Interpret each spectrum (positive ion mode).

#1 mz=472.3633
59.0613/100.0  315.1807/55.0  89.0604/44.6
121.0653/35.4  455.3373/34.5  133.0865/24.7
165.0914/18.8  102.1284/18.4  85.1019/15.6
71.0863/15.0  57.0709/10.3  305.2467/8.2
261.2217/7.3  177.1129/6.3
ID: Likely formula C26H46O6 ([M+NH4]+, ion C26H50NO6+). RT 1.8 min.
Assigned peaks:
  57.0709 C4H9+
  71.0863 C5H11+
  85.1019 C6H13+
  121.0653 C8H9O+
  165.0914 C10H13O2+
  315.1807 C16H27O6+ loss of C10H23N
  455.3373 C26H47O6+ loss of NH3

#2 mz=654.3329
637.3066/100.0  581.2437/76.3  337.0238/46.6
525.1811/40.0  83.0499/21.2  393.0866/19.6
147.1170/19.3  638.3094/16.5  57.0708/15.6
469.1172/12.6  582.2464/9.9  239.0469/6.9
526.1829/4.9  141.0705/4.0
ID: Tentatively CC(C)(C)c1ccc(OP2(=O)OCC3(CO2)COP(=O)(Oc2ccc(C(C)(C)C)cc2C(C)(C)C)OC3)c(C(C)(C)C)c1 (C33H50O8P2, [M+NH4]+). RT 2.0 min.
Possible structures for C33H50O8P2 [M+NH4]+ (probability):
  CC(C)(C)c1ccc(OP2(=O)OCC3(CO2)COP(=O)(Oc2ccc(C(C)(C)C)cc2C(C)(C)C)OC3)c(C(C)(C)C)c1 0.65
  none of these 0.35
Assigned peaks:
  57.0708 C4H9+
  83.0499 C5H7O+
  141.0705 C11H9+
  147.1170 C11H15+
  525.1811 C25H35O8P2+ loss of C8H19N
  581.2437 C29H43O8P2+ loss of C4H11N
  637.3066 C33H51O8P2+ loss of NH3

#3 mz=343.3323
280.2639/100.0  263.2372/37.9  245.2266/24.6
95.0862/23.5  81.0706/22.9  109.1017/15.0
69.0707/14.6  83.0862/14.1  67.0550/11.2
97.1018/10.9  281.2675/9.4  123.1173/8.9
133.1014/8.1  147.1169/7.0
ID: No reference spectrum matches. No confident formula. Fragments with one fitting formula: 133.1014 C10H13+, 123.1173 C9H15+, 109.1017 C8H13+, 97.1018 C7H13+, 95.0862 C7H11+, 83.0862 C6H11+, 81.0706 C6H9+, 69.0707 C5H9+, 67.0550 C5H7+. RT 1.2 min.

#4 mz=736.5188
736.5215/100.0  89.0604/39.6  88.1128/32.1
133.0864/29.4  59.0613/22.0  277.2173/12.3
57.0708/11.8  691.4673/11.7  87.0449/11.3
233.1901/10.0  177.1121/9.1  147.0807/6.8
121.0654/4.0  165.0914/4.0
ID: Tentative composition C38H74NO12+. RT 1.2 min.
Assigned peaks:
  57.0708 C4H9+
  87.0449 C4H7O2+
  89.0604 C4H9O2+
  121.0654 C8H9O+
  133.0864 C6H13O3+
  147.0807 C10H11O+
  165.0914 C10H13O2+
  177.1121 C8H17O4+
  277.2173 C18H29O2+
  691.4673 C36H67O12+ loss of C2H7N
  736.5215 C38H74NO12+ precursor

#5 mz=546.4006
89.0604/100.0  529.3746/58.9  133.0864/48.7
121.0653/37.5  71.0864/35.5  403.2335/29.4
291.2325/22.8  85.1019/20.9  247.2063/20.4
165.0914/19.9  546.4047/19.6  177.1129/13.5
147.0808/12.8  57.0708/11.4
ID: Tentatively CCCCCCCCCc1ccc(OCCOCCOCCOCCOCCOCCOCCO)cc1 or a related isomer (C29H52O8, [M+NH4]+). RT 1.5 min.
Possible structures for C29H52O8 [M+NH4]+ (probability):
  CCCCCCCCCc1ccc(OCCOCCOCCOCCOCCOCCOCCO)cc1 0.22
  CCCCCCC(C)(C)c1ccc(OCCOCCOCCOCCOCCOCCOCCO)cc1 0.18
  none of these 0.60
Assigned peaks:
  57.0708 C4H9+
  71.0864 C5H11+
  85.1019 C6H13+
  121.0653 C8H9O+
  147.0808 C10H11O+
  165.0914 C10H13O2+
  247.2063 C17H27O+
  291.2325 C19H31O2+
  403.2335 C20H35O8+ loss of C9H21N
  529.3746 C29H53O8+ loss of NH3
  546.4047 C29H56NO8+ precursor

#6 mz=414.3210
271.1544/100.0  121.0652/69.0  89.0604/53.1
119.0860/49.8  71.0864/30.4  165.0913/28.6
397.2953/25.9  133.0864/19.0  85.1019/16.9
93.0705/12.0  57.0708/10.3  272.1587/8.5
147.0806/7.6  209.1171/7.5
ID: Tentatively nonoxynol 4, CCCCCCCCCc1ccc(OCCOCCOCCOCCO)cc1 or a related isomer (C23H40O5, [M+NH4]+). RT 1.7 min.
Possible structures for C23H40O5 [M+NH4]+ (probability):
  CCCCCCC(C)(C)c1ccc(OCCOCCOCCOCCO)cc1 0.30
  nonoxynol 4, CCCCCCCCCc1ccc(OCCOCCOCCOCCO)cc1 0.19
  none of these 0.51
Assigned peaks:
  57.0708 C4H9+
  71.0864 C5H11+
  85.1019 C6H13+
  93.0705 C7H9+
  119.0860 C9H11+
  121.0652 C8H9O+
  147.0806 C10H11O+
  165.0913 C10H13O2+
  271.1544 C14H23O5+ loss of C9H21N
  397.2953 C23H41O5+ loss of NH3

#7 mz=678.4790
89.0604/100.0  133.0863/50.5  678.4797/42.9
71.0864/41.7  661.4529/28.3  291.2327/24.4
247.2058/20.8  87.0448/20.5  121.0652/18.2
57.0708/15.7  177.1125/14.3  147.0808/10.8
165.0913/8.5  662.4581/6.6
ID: Tentatively CC(C)CCCCCCc1ccc(OCCOCCOCCOCCOCCOCCOCCOCCOCCOCCO)cc1 or a related isomer (C35H64O11, [M+NH4]+). RT 1.3 min.
Possible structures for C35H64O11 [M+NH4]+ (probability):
  CCCCCCCCCc1ccc(OCCOCCOCCOCCOCCOCCOCCOCCOCCOCCO)cc1 0.29
  CCCCCCC(C)(C)c1ccc(OCCOCCOCCOCCOCCOCCOCCOCCOCCOCCO)cc1 0.14
  CC(C)C(C)CC(C)(C)c1ccc(OCCOCCOCCOCCOCCOCCOCCOCCOCCOCCO)cc1 0.06
  CC(C)CCCCCCc1ccc(OCCOCCOCCOCCOCCOCCOCCOCCOCCOCCO)cc1 0.03
  none of these 0.48
Assigned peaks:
  57.0708 C4H9+
  71.0864 C5H11+
  87.0448 C4H7O2+
  89.0604 C4H9O2+
  121.0652 C8H9O+
  133.0863 C6H13O3+
  147.0808 C10H11O+
  165.0913 C10H13O2+
  177.1125 C8H17O4+
  291.2327 C19H31O2+
  661.4529 C35H65O11+ loss of NH3
  678.4797 C35H68NO11+ precursor

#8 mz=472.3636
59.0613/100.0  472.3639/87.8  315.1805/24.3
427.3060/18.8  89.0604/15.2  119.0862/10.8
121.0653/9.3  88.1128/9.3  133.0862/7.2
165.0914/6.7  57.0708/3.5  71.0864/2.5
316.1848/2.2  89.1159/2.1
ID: Tentative composition C26H50NO6+. RT 1.3 min.

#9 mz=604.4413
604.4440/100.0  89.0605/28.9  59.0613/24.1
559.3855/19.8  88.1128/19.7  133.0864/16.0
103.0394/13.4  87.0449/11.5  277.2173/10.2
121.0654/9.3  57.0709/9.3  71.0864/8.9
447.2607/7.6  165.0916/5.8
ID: Tentative composition C32H62NO9+. This scan alone may not settle the call. RT 1.3 min.
Assigned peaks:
  57.0709 C4H9+
  71.0864 C5H11+
  87.0449 C4H7O2+
  103.0394 C4H7O3+
  121.0654 C8H9O+
  165.0916 C10H13O2+
  277.2173 C18H29O2+
  447.2607 C22H39O9+ loss of C10H23N
  559.3855 C30H55O9+ loss of C2H7N
  604.4440 C32H62NO9+ precursor

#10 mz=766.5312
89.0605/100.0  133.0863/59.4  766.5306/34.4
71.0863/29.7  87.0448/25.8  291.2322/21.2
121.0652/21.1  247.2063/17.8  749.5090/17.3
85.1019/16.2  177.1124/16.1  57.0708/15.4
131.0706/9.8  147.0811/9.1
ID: Tentatively CCCCCCCCCc1ccc(OCCOCCOCCOCCOCCOCCOCCOCCOCCOCCOCCOCCO)cc1 or a related isomer (C39H72O13, [M+NH4]+). RT 1.4 min.
Possible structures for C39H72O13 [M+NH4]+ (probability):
  CCCCCCCCCc1ccc(OCCOCCOCCOCCOCCOCCOCCOCCOCCOCCOCCOCCO)cc1 0.33
  CCCCCCC(C)(C)c1ccc(OCCOCCOCCOCCOCCOCCOCCOCCOCCOCCOCCOCCO)cc1 0.04
  none of these 0.63
Assigned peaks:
  57.0708 C4H9+
  71.0863 C5H11+
  85.1019 C6H13+
  87.0448 C4H7O2+
  89.0605 C4H9O2+
  121.0652 C8H9O+
  131.0706 C6H11O3+
  133.0863 C6H13O3+
  147.0811 C10H11O+
  177.1124 C8H17O4+
  247.2063 C17H27O+
  291.2322 C19H31O2+
  749.5090 C39H73O13+ loss of NH3
  766.5306 C39H76NO13+ precursor

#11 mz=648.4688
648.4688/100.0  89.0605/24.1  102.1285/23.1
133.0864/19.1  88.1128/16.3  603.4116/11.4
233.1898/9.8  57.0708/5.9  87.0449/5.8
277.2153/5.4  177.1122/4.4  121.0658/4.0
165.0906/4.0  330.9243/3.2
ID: The ion is C34H66NO10+. This scan alone may not settle the call. RT 1.2 min.
Assigned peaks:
  57.0708 C4H9+
  87.0449 C4H7O2+
  121.0658 C8H9O+
  603.4116 C32H59O10+ loss of C2H7N
  648.4688 C34H66NO10+ precursor

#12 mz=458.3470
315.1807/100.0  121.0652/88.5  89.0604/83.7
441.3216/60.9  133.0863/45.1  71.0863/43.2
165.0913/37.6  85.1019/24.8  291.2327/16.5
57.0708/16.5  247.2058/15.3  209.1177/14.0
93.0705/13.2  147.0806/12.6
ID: Tentatively CCCCCCCCCc1ccc(OCCOCCOCCOCCOCCO)cc1 or a related isomer (C25H44O6, [M+NH4]+). RT 1.6 min.
Possible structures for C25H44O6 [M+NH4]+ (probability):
  CCCCCCC(C)(C)c1ccc(OCCOCCOCCOCCOCCO)cc1 0.28
  CCCCCCCCCc1ccc(OCCOCCOCCOCCOCCO)cc1 0.14
  none of these 0.58
Assigned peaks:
  57.0708 C4H9+
  71.0863 C5H11+
  85.1019 C6H13+
  93.0705 C7H9+
  121.0652 C8H9O+
  147.0806 C10H11O+
  165.0913 C10H13O2+
  209.1177 C12H17O3+
  315.1807 C16H27O6+ loss of C9H21N
  441.3216 C25H45O6+ loss of NH3

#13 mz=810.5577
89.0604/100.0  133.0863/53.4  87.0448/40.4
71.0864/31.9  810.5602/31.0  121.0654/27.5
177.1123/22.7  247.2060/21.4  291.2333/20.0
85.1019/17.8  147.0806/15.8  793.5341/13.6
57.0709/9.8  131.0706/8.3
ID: Tentatively CCCCCCCCCc1ccc(OCCOCCOCCOCCOCCOCCOCCOCCOCCOCCOCCOCCOCCO)cc1 or a related isomer (C41H76O14, [M+NH4]+). RT 1.4 min.
Possible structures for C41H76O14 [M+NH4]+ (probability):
  CCCCCCCCCc1ccc(OCCOCCOCCOCCOCCOCCOCCOCCOCCOCCOCCOCCOCCO)cc1 0.23
  CCCCCCC(C)(C)c1ccc(OCCOCCOCCOCCOCCOCCOCCOCCOCCOCCOCCOCCOCCO)cc1 0.05
  CCC(C)CCC(CC)c1ccc(OCCOCCOCCOCCOCCOCCOCCOCCOCCOCCOCCOCCOCCO)cc1 0.05
  CCCCCC(C)(CC)c1ccc(OCCOCCOCCOCCOCCOCCOCCOCCOCCOCCOCCOCCOCCO)cc1 0.03
  none of these 0.64
Assigned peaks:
  57.0709 C4H9+
  71.0864 C5H11+
  85.1019 C6H13+
  87.0448 C4H7O2+
  89.0604 C4H9O2+
  121.0654 C8H9O+
  131.0706 C6H11O3+
  133.0863 C6H13O3+
  147.0806 C10H11O+
  177.1123 C8H17O4+
  247.2060 C17H27O+
  291.2333 C19H31O2+
  793.5341 C41H77O14+ loss of NH3
  810.5602 C41H80NO14+ precursor

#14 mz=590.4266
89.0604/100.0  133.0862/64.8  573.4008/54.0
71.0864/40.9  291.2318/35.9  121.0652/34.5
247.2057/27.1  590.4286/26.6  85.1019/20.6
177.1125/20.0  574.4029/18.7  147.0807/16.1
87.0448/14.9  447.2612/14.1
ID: Tentatively CCCCCCCCCc1ccc(OCCOCCOCCOCCOCCOCCOCCOCCO)cc1 or a related isomer (C31H56O9, [M+NH4]+). Likely class: Phenol ethers. RT 1.5 min.
Possible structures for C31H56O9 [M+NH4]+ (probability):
  CCCCCCCCCc1ccc(OCCOCCOCCOCCOCCOCCOCCOCCO)cc1 0.42
  CCCCCCC(C)(C)c1ccc(OCCOCCOCCOCCOCCOCCOCCOCCO)cc1 0.07
  CCC(C)CCC(CC)c1ccc(OCCOCCOCCOCCOCCOCCOCCOCCO)cc1 0.03
  none of these 0.48
Assigned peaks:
  71.0864 C5H11+
  85.1019 C6H13+
  87.0448 C4H7O2+
  121.0652 C8H9O+
  147.0807 C10H11O+
  447.2612 C22H39O9+ loss of C9H21N
  573.4008 C31H57O9+ loss of NH3
  590.4286 C31H60NO9+ precursor

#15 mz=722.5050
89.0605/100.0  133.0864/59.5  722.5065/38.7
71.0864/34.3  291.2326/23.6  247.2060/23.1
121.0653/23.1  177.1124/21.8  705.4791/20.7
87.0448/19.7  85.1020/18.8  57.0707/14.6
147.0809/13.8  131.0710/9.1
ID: Tentatively CCCCCCCCCc1ccc(OCCOCCOCCOCCOCCOCCOCCOCCOCCOCCOCCO)cc1 or a related isomer (C37H68O12, [M+NH4]+). Likely class: Phenol ethers. RT 1.4 min.
Possible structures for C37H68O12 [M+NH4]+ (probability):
  CCCCCCCCCc1ccc(OCCOCCOCCOCCOCCOCCOCCOCCOCCOCCOCCO)cc1 0.37
  CCCCCCC(C)(C)c1ccc(OCCOCCOCCOCCOCCOCCOCCOCCOCCOCCOCCO)cc1 0.11
  CCC(C)CCC(CC)c1ccc(OCCOCCOCCOCCOCCOCCOCCOCCOCCOCCOCCO)cc1 0.06
  none of these 0.46
Assigned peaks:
  57.0707 C4H9+
  71.0864 C5H11+
  85.1020 C6H13+
  87.0448 C4H7O2+
  89.0605 C4H9O2+
  121.0653 C8H9O+
  131.0710 C6H11O3+
  133.0864 C6H13O3+
  147.0809 C10H11O+
  177.1124 C8H17O4+
  247.2060 C17H27O+
  291.2326 C19H31O2+
  705.4791 C37H69O12+ loss of NH3
  722.5065 C37H72NO12+ precursor

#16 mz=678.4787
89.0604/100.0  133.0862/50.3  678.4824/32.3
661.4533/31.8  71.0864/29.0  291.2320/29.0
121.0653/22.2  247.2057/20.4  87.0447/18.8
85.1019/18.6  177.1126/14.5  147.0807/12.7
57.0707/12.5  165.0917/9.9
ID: Tentatively CC(C)CCCCCCc1ccc(OCCOCCOCCOCCOCCOCCOCCOCCOCCOCCO)cc1 or a related isomer (C35H64O11, [M+NH4]+). RT 1.5 min.
Possible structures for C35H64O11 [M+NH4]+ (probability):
  CCCCCCCCCc1ccc(OCCOCCOCCOCCOCCOCCOCCOCCOCCOCCO)cc1 0.29
  CCCCCCC(C)(C)c1ccc(OCCOCCOCCOCCOCCOCCOCCOCCOCCOCCO)cc1 0.14
  CC(C)C(C)CC(C)(C)c1ccc(OCCOCCOCCOCCOCCOCCOCCOCCOCCOCCO)cc1 0.06
  CC(C)CCCCCCc1ccc(OCCOCCOCCOCCOCCOCCOCCOCCOCCOCCO)cc1 0.03
  none of these 0.48
Assigned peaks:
  57.0707 C4H9+
  71.0864 C5H11+
  85.1019 C6H13+
  87.0447 C4H7O2+
  89.0604 C4H9O2+
  121.0653 C8H9O+
  133.0862 C6H13O3+
  147.0807 C10H11O+
  165.0917 C10H13O2+
  177.1126 C8H17O4+
  661.4533 C35H65O11+ loss of NH3
  678.4824 C35H68NO11+ precursor

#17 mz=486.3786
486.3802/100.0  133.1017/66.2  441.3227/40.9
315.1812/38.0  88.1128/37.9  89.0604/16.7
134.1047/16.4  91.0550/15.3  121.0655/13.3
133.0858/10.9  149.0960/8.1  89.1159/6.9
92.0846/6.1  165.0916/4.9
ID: Tentative composition C27H52NO6+. This scan alone may not settle the call. RT 1.6 min.
Assigned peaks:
  91.0550 C7H7+
  121.0655 C8H9O+
  133.1017 C10H13+
  149.0960 C10H13O+
  165.0916 C10H13O2+
  315.1812 C16H27O6+ loss of C11H25N
  441.3227 C25H45O6+ loss of C2H7N
  486.3802 C27H52NO6+ precursor

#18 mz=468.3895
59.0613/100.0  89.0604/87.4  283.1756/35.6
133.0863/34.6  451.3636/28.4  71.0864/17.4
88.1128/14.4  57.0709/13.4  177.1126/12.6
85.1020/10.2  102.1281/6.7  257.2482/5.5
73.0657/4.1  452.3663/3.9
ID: Likely formula C24H50O7 ([M+NH4]+, ion C24H54NO7+). Likely class: Organooxygen compounds. RT 1.8 min.
Possible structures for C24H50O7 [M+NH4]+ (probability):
  Hexaethylene glycol monododecyl ether, CCCCCCCCCCCCOCCOCCOCCOCCOCCOCCO 0.18
  CCCCCCCCCCC(C)OCCOCCOCCOCCOCCOCCO (in silico) 0.05
  CC(C)CC(C)CC(CC(C)C)OCCOCCOCCOCCOCCOCCO 0.04
  none of these 0.73
Assigned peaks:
  57.0709 C4H9+
  71.0864 C5H11+
  73.0657 C4H9O+
  85.1020 C6H13+
  257.2482 C16H33O2+
  283.1756 C12H27O7+ loss of C12H27N
  451.3636 C24H51O7+ loss of NH3

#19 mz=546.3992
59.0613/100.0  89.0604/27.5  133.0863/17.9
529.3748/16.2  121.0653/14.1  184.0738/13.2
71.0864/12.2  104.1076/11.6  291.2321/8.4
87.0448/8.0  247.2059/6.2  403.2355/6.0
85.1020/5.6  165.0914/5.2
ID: The ion is C29H56NO8+. This scan alone may not settle the call. RT 1.7 min.
Assigned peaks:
  71.0864 C5H11+
  85.1020 C6H13+
  87.0448 C4H7O2+
  121.0653 C8H9O+
  165.0914 C10H13O2+
  184.0738 C9H12O4+•
  247.2059 C17H27O+
  403.2355 C20H35O8+ loss of C9H21N
  529.3748 C29H53O8+ loss of NH3

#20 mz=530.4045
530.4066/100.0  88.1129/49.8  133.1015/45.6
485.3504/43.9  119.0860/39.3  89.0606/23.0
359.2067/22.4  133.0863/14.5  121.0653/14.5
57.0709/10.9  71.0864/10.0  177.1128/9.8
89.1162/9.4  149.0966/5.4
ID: The ion is C29H56NO7+. This scan alone may not settle the call. RT 1.6 min.
Assigned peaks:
  57.0709 C4H9+
  71.0864 C5H11+
  119.0860 C9H11+
  121.0653 C8H9O+
  133.1015 C10H13+
  149.0966 C10H13O+
  485.3504 C27H49O7+ loss of C2H7N
  530.4066 C29H56NO7+ precursor

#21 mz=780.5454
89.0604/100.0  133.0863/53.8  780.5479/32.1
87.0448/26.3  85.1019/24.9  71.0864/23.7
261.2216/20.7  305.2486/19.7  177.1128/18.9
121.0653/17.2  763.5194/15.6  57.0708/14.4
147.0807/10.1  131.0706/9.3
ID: Likely formula C40H74O13 ([M+NH4]+, ion C40H78NO13+). RT 1.6 min.
Possible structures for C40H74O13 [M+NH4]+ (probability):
  CCCCCCCCCCc1ccc(OCCOCCOCCOCCOCCOCCOCCOCCOCCOCCOCCOCCO)cc1 (in silico) 0.13
  none of these 0.87
Assigned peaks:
  57.0708 C4H9+
  71.0864 C5H11+
  85.1019 C6H13+
  87.0448 C4H7O2+
  89.0604 C4H9O2+
  121.0653 C8H9O+
  131.0706 C6H11O3+
  133.0863 C6H13O3+
  147.0807 C10H11O+
  177.1128 C8H17O4+
  261.2216 C18H29O+
  305.2486 C20H33O2+
  780.5479 C40H78NO13+ precursor

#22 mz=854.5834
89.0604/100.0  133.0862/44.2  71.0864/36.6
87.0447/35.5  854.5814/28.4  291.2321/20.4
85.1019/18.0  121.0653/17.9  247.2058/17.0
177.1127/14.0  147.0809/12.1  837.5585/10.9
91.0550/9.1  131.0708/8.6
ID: Tentatively CCCCCCCCCc1ccc(OCCOCCOCCOCCOCCOCCOCCOCCOCCOCCOCCOCCOCCOCCO)cc1 or a related isomer (C43H80O15, [M+NH4]+). RT 1.4 min.
Possible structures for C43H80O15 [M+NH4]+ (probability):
  CCCCCCCCCc1ccc(OCCOCCOCCOCCOCCOCCOCCOCCOCCOCCOCCOCCOCCOCCO)cc1 0.33
  CCC(C)CCC(CC)c1ccc(OCCOCCOCCOCCOCCOCCOCCOCCOCCOCCOCCOCCOCCOCCO)cc1 0.06
  CCCCCCC(C)(C)c1ccc(OCCOCCOCCOCCOCCOCCOCCOCCOCCOCCOCCOCCOCCOCCO)cc1 0.04
  none of these 0.57
Assigned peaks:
  71.0864 C5H11+
  85.1019 C6H13+
  87.0447 C4H7O2+
  89.0604 C4H9O2+
  91.0550 C7H7+
  121.0653 C8H9O+
  131.0708 C6H11O3+
  133.0862 C6H13O3+
  147.0809 C10H11O+
  177.1127 C8H17O4+
  837.5585 C43H81O15+ loss of NH3
  854.5814 C43H84NO15+ precursor

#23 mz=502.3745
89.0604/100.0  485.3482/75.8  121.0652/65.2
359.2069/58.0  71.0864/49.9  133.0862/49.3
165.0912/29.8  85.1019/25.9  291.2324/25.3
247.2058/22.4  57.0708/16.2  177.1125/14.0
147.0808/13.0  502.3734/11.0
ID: Tentatively CCCCCCCCCc1ccc(OCCOCCOCCOCCOCCOCCO)cc1 or a related isomer (C27H48O7, [M+NH4]+). RT 1.5 min.
Possible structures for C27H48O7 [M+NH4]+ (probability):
  CCCCCCC(C)(C)c1ccc(OCCOCCOCCOCCOCCOCCO)cc1 0.21
  CCCCCCCCCc1ccc(OCCOCCOCCOCCOCCOCCO)cc1 0.14
  none of these 0.65
Assigned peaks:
  57.0708 C4H9+
  71.0864 C5H11+
  85.1019 C6H13+
  121.0652 C8H9O+
  147.0808 C10H11O+
  165.0912 C10H13O2+
  359.2069 C18H31O7+ loss of C9H21N
  485.3482 C27H49O7+ loss of NH3
  502.3734 C27H52NO7+ precursor

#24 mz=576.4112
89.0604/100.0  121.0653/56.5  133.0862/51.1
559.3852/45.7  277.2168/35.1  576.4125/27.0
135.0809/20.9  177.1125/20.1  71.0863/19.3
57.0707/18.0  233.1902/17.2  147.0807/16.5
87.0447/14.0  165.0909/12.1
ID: Tentatively Anapoe-X-114, CC(C)(C)CC(C)(C)c1ccc(OCCOCCOCCOCCOCCOCCOCCOCCO)cc1 (C30H54O9, [M+NH4]+). RT 1.4 min.
Possible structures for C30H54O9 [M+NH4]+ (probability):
  Anapoe-X-114, CC(C)(C)CC(C)(C)c1ccc(OCCOCCOCCOCCOCCOCCOCCOCCO)cc1 0.53
  CCCCCCCCc1ccc(OCCOCCOCCOCCOCCOCCOCCOCCO)cc1 0.11
  none of these 0.36
Assigned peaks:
  57.0707 C4H9+
  71.0863 C5H11+
  87.0447 C4H7O2+
  89.0604 C4H9O2+
  121.0653 C8H9O+
  133.0862 C6H13O3+
  135.0809 C9H11O+
  147.0807 C10H11O+
  177.1125 C8H17O4+
  277.2168 C18H29O2+
  559.3852 C30H55O9+ loss of NH3
  576.4125 C30H58NO9+ precursor

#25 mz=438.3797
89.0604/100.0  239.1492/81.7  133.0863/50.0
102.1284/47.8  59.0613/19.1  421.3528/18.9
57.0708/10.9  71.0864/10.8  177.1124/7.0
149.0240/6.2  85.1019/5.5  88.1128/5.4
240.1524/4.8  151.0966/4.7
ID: Tentative composition C23H52NO6+. RT 2.1 min.
Assigned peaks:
  57.0708 C4H9+
  71.0864 C5H11+
  85.1019 C6H13+
  151.0966 C6H15O4+
  239.1492 C10H23O6+ loss of C13H29N

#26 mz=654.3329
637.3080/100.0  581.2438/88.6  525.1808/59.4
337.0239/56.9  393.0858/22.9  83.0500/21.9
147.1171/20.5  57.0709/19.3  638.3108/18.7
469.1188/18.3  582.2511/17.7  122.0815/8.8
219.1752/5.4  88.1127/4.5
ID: Tentatively CC(C)(C)c1ccc(OP2(=O)OCC3(CO2)COP(=O)(Oc2ccc(C(C)(C)C)cc2C(C)(C)C)OC3)c(C(C)(C)C)c1 (C33H50O8P2, [M+NH4]+). RT 2.1 min.
Possible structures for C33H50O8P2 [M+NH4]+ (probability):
  CC(C)(C)c1ccc(OP2(=O)OCC3(CO2)COP(=O)(Oc2ccc(C(C)(C)C)cc2C(C)(C)C)OC3)c(C(C)(C)C)c1 0.64
  none of these 0.36
Assigned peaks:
  57.0709 C4H9+
  83.0500 C5H7O+
  147.1171 C11H15+
  219.1752 C15H23O+
  469.1188 C21H27O8P2+ loss of C12H27N
  525.1808 C25H35O8P2+ loss of C8H19N
  581.2438 C29H43O8P2+ loss of C4H11N
  637.3080 C33H51O8P2+ loss of NH3

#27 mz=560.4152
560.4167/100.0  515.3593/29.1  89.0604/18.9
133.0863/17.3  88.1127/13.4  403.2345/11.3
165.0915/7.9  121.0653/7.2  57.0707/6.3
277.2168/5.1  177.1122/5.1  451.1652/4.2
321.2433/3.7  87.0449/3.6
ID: Tentative composition C30H58NO8+. RT 1.3 min.
Assigned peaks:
  57.0707 C4H9+
  87.0449 C4H7O2+
  121.0653 C8H9O+
  165.0915 C10H13O2+
  277.2168 C18H29O2+
  403.2345 C20H35O8+ loss of C10H23N
  515.3593 C28H51O8+ loss of C2H7N
  560.4167 C30H58NO8+ precursor

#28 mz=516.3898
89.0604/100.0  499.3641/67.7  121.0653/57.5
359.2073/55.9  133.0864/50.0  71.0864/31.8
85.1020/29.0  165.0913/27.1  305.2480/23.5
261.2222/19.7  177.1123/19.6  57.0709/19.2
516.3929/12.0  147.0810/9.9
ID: Tentatively CCCCCCCCCCc1ccc(OCCOCCOCCOCCOCCOCCO)cc1 or a related isomer (C28H50O7, [M+NH4]+). RT 1.7 min.
Possible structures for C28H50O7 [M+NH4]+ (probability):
  CCCCCCCCCCc1ccc(OCCOCCOCCOCCOCCOCCO)cc1 0.30
  CCCCCCCC(C)(C)c1ccc(OCCOCCOCCOCCOCCOCCO)cc1 (in silico) 0.03
  none of these 0.67
Assigned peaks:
  57.0709 C4H9+
  71.0864 C5H11+
  85.1020 C6H13+
  121.0653 C8H9O+
  147.0810 C10H11O+
  165.0913 C10H13O2+
  261.2222 C18H29O+
  359.2073 C18H31O7+ loss of C10H23N
  499.3641 C28H51O7+ loss of NH3
  516.3929 C28H54NO7+ precursor

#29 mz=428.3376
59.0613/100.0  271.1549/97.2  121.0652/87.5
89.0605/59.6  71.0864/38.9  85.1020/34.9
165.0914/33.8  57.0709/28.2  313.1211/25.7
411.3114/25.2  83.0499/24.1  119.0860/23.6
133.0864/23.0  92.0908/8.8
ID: Likely formula C24H42O5 ([M+NH4]+, ion C24H46NO5+). RT 1.9 min.
Assigned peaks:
  57.0709 C4H9+
  71.0864 C5H11+
  83.0499 C5H7O+
  85.1020 C6H13+
  119.0860 C9H11+
  121.0652 C8H9O+
  165.0914 C10H13O2+
  271.1549 C14H23O5+ loss of C10H23N
  411.3114 C24H43O5+ loss of NH3

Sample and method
Organism: Homo sapiens
Sample: method: positive mode (ESI+); extract: chloroform/methanol (2:1); material: plasma
Data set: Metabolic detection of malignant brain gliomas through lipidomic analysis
